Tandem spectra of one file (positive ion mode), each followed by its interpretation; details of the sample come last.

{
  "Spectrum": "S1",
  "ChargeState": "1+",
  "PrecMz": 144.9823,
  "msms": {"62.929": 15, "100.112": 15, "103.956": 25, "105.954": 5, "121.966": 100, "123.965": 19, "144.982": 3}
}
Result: Reads as inorganic or metal-containing ion. (p = 0.80). RT 6.8 min.

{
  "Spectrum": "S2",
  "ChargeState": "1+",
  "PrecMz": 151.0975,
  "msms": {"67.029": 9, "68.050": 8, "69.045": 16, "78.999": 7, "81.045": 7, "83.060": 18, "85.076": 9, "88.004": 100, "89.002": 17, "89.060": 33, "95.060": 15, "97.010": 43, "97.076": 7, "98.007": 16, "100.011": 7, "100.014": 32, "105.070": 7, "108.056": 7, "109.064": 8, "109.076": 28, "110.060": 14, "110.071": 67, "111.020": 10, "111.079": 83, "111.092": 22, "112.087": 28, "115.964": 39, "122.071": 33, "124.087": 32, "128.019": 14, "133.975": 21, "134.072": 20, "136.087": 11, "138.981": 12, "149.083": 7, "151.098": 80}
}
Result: Precursor loses NH3 to 134.072, HCN to 124.087. Best ion formula, uncertain: C7H11N4+. This scan alone may not settle the call. RT 6.8 min.

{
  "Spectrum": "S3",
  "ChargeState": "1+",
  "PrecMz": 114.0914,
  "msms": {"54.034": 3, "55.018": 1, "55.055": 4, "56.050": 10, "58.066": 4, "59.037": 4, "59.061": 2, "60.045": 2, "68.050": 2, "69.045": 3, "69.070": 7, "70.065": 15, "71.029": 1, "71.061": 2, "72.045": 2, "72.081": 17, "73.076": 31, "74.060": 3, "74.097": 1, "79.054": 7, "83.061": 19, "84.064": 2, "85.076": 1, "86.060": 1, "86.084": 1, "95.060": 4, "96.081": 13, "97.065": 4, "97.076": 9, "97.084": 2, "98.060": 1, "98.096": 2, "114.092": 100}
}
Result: Precursor loses H2O to 96.081, H2O + NH3 to 79.054, C2H2O to 72.081, CH3NO to 69.070. Main product ions: 96.081 C6H10N+, 72.081 C4H10N+, 70.065 C4H8N+. Ion C6H12NO+, likely [M+H]+ of C6H11NO; structure open. (p = 0.77). RT 6.8 min.

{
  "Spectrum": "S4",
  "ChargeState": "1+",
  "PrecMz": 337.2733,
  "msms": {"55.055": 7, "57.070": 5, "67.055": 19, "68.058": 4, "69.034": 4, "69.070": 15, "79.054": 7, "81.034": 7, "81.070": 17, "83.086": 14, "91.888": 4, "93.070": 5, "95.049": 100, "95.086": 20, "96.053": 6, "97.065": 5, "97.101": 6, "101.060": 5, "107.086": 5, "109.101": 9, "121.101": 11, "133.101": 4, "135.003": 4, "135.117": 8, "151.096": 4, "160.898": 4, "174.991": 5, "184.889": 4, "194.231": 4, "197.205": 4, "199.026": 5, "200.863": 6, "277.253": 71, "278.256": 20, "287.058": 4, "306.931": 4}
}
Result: Precursor loses C2H4O2 to 277.253. Main product ions: 277.253 C19H33O+, 95.086 C7H11+, 95.049 C6H7O+. Best ion formula, uncertain: C21H37O3+. (p = 0.78). RT 6.8 min.

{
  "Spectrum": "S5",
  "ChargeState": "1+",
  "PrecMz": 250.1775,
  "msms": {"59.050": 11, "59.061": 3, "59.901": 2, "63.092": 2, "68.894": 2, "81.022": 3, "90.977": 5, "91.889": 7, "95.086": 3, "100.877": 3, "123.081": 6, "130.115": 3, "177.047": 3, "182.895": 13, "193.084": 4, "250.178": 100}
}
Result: The ion is C13H25NNaO2+. This ion alone may not settle the call. RT 6.8 min.

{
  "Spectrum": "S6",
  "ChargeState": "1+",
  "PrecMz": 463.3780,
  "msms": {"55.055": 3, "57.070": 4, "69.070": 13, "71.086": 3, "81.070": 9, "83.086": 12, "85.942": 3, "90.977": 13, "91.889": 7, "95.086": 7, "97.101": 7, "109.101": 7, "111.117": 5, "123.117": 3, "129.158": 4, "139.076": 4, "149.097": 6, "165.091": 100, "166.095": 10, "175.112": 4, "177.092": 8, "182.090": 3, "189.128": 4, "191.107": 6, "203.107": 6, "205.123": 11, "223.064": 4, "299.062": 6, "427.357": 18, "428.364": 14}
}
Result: Precursor loses 2 H2O to 427.357. [M+H]+ of C29H50O4; a weak lead is Cc1c(C)c2c(c(C)c1O)CCC(C)(CCCC(C)CCCC(C)(O)CCCC(C)(C)O)O2 or something close to it. Class: Prenol lipids. (p = 0.52). RT 6.8 min.
Possible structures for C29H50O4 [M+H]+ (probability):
  Cc1c(C)c2c(c(C)c1O)CCC(C)(CCCC(C)CCCC(C)(O)CCCC(C)(C)O)O2, p=0.39
  Cc1c(C)c2c(c(C)c1O)CCC(C)(CCCC(C)CC(O)CC(C)CCCC(C)(C)O)O2, p=0.06
  not listed, p=0.55

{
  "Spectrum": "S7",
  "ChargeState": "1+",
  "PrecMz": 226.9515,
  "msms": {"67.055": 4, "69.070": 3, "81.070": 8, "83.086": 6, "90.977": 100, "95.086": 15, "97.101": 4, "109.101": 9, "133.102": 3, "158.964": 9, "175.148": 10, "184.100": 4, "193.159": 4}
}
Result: Probably not a sample metabolite as such: salt cluster ion, C3H3O6Na4+. (p = 0.97). RT 6.8 min.

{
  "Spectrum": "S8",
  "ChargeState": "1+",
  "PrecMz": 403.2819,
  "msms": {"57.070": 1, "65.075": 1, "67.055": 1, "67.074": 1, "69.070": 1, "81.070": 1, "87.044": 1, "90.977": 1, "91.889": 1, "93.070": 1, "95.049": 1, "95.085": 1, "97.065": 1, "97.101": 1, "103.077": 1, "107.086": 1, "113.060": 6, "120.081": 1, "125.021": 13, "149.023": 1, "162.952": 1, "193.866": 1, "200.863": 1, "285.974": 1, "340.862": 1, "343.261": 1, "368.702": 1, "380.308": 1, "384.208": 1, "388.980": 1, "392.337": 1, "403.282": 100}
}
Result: Fragments: 125.021 C4H6NaO3+, 113.060 C6H9O2+, 95.049 C6H7O+, 81.070 C6H9+. Best ion formula, uncertain: C23H40NaO4+. (p = 0.59). RT 6.9 min.
Possible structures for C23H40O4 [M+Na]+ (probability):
  CCC=CC(CC)CC(=CC1(CC)CC(CC)C(CC(=O)OC)OO1)CC, p=0.14
  not listed, p=0.86

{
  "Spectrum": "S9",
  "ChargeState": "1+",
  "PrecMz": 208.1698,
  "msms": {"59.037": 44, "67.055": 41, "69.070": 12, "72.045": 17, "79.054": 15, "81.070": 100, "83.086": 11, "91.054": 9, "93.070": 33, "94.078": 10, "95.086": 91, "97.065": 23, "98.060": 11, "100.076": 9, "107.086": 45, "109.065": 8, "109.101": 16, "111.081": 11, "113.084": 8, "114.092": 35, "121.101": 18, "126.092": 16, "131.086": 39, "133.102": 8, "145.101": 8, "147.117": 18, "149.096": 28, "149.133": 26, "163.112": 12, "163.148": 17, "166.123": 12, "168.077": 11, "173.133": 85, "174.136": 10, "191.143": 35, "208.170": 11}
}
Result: Precursor loses NH3 to 191.143, H2O + NH3 to 173.133, CH3NO to 163.148, C3H9N to 149.096. A weak lead: FA 13:3 amide, C13H21NO, [M+H]+. (p = 0.55). RT 6.9 min.

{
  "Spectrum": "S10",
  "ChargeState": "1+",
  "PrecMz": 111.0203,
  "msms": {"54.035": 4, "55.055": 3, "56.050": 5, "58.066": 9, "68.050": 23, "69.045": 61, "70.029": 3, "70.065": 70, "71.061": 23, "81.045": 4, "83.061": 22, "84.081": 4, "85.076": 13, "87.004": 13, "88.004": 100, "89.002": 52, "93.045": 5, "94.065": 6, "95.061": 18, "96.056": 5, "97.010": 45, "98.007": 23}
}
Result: No confident match or formula. RT 6.9 min.

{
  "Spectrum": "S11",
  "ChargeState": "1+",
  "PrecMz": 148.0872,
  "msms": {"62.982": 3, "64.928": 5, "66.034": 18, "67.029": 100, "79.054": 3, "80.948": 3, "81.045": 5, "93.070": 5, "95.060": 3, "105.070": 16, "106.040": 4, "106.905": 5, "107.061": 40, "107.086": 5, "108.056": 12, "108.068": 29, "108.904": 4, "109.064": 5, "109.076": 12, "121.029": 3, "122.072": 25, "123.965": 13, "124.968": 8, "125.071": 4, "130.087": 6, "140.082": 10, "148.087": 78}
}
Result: Best ion formula, uncertain: C8H10N3+. (p = 0.70). RT 6.9 min.

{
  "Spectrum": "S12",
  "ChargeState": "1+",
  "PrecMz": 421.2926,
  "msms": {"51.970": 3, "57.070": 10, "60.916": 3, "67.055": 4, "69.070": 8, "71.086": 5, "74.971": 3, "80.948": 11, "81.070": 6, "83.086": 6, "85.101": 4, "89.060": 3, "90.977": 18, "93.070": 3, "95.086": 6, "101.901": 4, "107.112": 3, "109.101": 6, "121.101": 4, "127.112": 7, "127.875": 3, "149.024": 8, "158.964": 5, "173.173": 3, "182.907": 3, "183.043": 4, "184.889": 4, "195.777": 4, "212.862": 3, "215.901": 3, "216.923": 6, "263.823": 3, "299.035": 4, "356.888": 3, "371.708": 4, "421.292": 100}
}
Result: Best ion formula, uncertain: C23H42NaO5+. This ion alone may not settle the call. RT 7.0 min.

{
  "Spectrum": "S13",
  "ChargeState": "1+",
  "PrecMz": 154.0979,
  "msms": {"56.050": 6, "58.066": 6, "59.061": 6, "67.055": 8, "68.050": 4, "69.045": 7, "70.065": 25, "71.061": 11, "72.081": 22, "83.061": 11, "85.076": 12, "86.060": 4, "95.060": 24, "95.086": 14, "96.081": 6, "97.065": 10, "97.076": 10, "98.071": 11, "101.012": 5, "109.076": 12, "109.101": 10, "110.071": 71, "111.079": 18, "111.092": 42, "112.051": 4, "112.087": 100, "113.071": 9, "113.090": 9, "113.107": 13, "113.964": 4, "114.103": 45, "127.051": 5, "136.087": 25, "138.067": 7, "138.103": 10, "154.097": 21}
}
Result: Precursor loses H2O to 136.087, C2H2O to 112.087, HNCO to 111.092, CH3NO to 109.076. Fragment formulas: 136.087 C7H10N3+, 112.087 C5H10N3+, 111.092 C6H11N2+, 110.071 C5H8N3+. Tentatively N-Acetylhistamine, CC(=O)NCCc1c[nH]cn1 (C7H11N3O, [M+H]+). (p = 0.57). RT 7.0 min.
Possible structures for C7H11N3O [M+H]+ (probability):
  N-Acetylhistamine, CC(=O)NCCc1c[nH]cn1, p=0.57
  not listed, p=0.43

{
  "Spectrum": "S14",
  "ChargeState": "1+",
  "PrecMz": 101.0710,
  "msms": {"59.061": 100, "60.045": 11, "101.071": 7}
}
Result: Precursor loses C2H2O to 59.061. Fragments: 60.045 C2H6NO+, 59.061 C2H7N2+. Ion C4H9N2O+, likely [M+H]+ of C4H8N2O; structure open. (p = 0.80). RT 7.0 min.

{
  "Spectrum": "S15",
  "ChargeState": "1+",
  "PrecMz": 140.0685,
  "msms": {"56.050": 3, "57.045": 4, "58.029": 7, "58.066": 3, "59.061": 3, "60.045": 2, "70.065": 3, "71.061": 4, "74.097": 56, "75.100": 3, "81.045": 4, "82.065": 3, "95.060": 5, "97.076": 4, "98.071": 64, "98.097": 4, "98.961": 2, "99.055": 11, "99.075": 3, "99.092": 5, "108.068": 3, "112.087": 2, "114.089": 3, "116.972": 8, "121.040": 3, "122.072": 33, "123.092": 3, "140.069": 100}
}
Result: Small ions: 99.055 C4H7N2O+, 98.071 C4H8N3+, 95.060 C5H7N2+, 81.045 C4H5N2+, 58.029 C2H4NO+. RT 7.0 min.

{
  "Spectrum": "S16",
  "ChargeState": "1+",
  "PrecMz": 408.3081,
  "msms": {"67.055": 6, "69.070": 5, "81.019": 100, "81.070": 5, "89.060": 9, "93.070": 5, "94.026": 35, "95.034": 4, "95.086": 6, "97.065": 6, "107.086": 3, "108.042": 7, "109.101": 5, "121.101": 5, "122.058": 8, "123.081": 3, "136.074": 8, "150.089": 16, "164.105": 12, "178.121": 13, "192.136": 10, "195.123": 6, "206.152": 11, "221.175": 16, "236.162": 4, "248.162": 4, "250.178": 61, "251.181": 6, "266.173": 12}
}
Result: Small ions: 97.065 C6H9O+, 95.086 C7H11+, 89.060 C4H9O2+, 69.070 C5H9+, 67.055 C5H7+. RT 7.0 min.

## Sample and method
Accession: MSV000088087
